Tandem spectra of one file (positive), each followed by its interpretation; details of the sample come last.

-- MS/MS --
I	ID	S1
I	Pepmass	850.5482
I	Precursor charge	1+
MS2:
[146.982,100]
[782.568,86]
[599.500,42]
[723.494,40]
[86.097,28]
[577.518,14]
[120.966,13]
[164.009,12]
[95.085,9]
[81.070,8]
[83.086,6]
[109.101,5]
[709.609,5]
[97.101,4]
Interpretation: By mass alone: 109.101 C8H13+, 95.085 C7H11+, 86.097 C5H12N+, 83.086 C6H11+, 81.070 C6H9+. Commonly read as 86.097 (leucine or isoleucine immonium), though other structures fit. No formula scored well. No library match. Retention 461 s.

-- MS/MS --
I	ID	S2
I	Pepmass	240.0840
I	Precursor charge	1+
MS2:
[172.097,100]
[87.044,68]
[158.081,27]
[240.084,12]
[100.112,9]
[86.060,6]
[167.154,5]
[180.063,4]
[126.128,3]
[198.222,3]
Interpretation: Ion formula probably C9H15NNaO5+. This ion alone may not settle the call. (p = 0.79). Retention 462 s.
Fragment ions: 86.060 C4H8NO+ loss of C5H7NaO4 | 87.044 C4H7O2+ loss of C5H8NNaO3 | 100.112 C6H14N+ loss of C3HNaO5 | 158.081 C7H12NO3+ loss of C2H3NaO2 | 172.097 C8H14NO3+ loss of CHNaO2 | 240.084 C9H15NNaO5+ precursor

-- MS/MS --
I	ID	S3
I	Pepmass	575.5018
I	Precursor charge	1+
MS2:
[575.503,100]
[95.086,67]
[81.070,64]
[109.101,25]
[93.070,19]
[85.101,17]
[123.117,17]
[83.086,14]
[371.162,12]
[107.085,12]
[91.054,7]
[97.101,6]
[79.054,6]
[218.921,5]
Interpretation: Likely formula C37H68O5 ([M+H-H2O]+, ion C37H67O4+). Likely class: Glycerolipids. This scan alone may not settle the call. (p = 0.81). Retention 462 s.
Fragment ions: 79.054 C6H7+ | 81.070 C6H9+ | 83.086 C6H11+ | 85.101 C6H13+ | 91.054 C7H7+ | 93.070 C7H9+ | 95.086 C7H11+ | 97.101 C7H13+ | 107.085 C8H11+ | 109.101 C8H13+ | 123.117 C9H15+ | 575.503 C37H67O4+ precursor

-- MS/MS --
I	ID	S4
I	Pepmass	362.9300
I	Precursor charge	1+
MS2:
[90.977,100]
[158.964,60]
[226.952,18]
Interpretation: Likely salt cluster ion: C2H9O10SNa6+. (p = 0.97). Retention 463 s.

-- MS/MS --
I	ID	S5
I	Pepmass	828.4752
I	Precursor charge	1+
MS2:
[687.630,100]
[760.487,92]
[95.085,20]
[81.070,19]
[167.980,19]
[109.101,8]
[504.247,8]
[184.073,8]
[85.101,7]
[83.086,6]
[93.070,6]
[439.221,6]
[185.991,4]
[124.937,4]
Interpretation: By mass alone: 109.101 C8H13+, 95.085 C7H11+, 93.070 C7H9+, 85.101 C6H13+, 83.086 C6H11+, 81.070 C6H9+. No formula scored well. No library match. Retention 464 s.

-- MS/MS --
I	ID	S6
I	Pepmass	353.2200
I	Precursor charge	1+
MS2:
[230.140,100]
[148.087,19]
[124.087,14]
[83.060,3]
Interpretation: By mass alone: 148.087 C8H10N3+, 124.087 C6H10N3+. No formula scored well. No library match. Retention 464 s.

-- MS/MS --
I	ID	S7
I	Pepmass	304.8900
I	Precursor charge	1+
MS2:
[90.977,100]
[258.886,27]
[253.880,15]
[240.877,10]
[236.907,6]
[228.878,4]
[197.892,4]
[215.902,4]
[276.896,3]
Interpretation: Likely inorganic or metal-containing ion. (p = 0.80). Retention 465 s.

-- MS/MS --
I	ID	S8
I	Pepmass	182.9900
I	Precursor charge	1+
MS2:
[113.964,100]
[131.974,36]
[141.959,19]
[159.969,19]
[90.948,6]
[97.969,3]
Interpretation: Likely inorganic or metal-containing ion. (p = 0.80). Retention 466 s.

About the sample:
MS platform: Q-Exactive
Run type: blank
Study: Corn Time Laps II
